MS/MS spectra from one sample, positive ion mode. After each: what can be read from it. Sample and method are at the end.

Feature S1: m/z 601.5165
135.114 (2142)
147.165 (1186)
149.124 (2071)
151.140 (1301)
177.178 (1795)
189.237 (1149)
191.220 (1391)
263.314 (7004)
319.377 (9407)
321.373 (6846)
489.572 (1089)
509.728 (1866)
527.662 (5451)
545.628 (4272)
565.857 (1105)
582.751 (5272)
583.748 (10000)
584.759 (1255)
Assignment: Tentative composition C39H69O4+. This scan alone may not settle the call. Retention time: 55.1 min.

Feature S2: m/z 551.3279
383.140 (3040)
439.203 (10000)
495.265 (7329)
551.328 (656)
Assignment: Tentatively bis(2,4-ditert-butylphenyl) phenyl phosphate, CC(C)(C)c1ccc(OP(=O)(Oc2ccccc2)Oc2ccc(C(C)(C)C)cc2C(C)(C)C)c(C(C)(C)C)c1 or a related isomer (C34H47O4P, [M+H]+). Confidence 0.52. Retention time: 55.0 min.
Ranked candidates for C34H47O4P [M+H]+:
- bis(2,4-ditert-butylphenyl) phenyl phosphate, CC(C)(C)c1ccc(OP(=O)(Oc2ccccc2)Oc2ccc(C(C)(C)C)cc2C(C)(C)C)c(C(C)(C)C)c1: 34%
- not listed: 66%
Fragment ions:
- 383.140: C22H24O4P+
- 439.203: C26H32O4P+
- 495.265: C30H40O4P+ (C4H8 lost)
- 551.328: C34H48O4P+ precursor

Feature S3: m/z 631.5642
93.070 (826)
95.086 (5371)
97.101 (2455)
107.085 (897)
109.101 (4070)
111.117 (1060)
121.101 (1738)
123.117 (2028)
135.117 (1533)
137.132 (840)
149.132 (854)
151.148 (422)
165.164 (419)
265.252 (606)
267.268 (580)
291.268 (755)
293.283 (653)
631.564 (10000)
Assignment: Tentative composition C41H75O4+. Retention time: 55.2 min.
Fragment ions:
- 93.070: C7H9+
- 95.086: C7H11+
- 97.101: C7H13+
- 107.085: C8H11+
- 109.101: C8H13+
- 111.117: C8H15+
- 121.101: C9H13+
- 123.117: C9H15+
- 135.117: C10H15+
- 137.132: C10H17+
- 149.132: C11H17+
- 151.148: C11H19+
- 165.164: C12H21+
- 265.252: C18H33O+
- 267.268: C18H35O+
- 291.268: C20H35O+
- 293.283: C20H37O+
- 631.564: C41H75O4+ precursor

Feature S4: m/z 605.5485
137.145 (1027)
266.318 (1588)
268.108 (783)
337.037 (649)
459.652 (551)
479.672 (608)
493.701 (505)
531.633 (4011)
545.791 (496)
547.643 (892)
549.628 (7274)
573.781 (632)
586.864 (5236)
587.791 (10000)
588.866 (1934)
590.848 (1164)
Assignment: Ion formula C39H73O4+; adduct and structure open. This scan alone may not settle the call. Retention time: 55.6 min.

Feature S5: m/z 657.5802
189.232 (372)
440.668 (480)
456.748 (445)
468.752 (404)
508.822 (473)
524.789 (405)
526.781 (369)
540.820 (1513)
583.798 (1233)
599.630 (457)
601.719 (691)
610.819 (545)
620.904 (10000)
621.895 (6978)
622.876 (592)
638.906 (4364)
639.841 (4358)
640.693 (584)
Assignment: Tentative composition C43H77O4+. This scan alone may not settle the call. Much of the strong signal is not assigned to this ion. Retention time: 55.3 min.

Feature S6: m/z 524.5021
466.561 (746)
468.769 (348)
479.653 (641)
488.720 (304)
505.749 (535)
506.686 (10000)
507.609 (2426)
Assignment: Tentative composition C33H66NO3+. This scan alone may not settle the call. Retention time: 55.2 min.

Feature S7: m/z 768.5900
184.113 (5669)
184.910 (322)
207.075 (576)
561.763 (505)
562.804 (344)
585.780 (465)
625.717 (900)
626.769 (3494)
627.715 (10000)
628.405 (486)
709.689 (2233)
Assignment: Tentative composition C44H83NO7P+. This scan alone may not settle the call. Much of the strong signal is not assigned to this ion. Retention time: 55.4 min.

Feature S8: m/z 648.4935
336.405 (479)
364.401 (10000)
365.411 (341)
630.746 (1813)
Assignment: Ion formula C35H71NO7P+; adduct and structure open. This scan alone may not settle the call. Retention time: 55.2 min.

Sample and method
Organism or sample type: Homo sapiens
Mass spectrometer: LTQ Orbitrap Velos
Study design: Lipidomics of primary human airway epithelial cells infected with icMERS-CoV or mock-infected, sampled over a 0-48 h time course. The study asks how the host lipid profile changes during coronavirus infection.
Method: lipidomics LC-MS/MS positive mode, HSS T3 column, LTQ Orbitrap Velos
Time: 36 h
Material: primary human airway epithelial cells
Treatment: mock infection
Data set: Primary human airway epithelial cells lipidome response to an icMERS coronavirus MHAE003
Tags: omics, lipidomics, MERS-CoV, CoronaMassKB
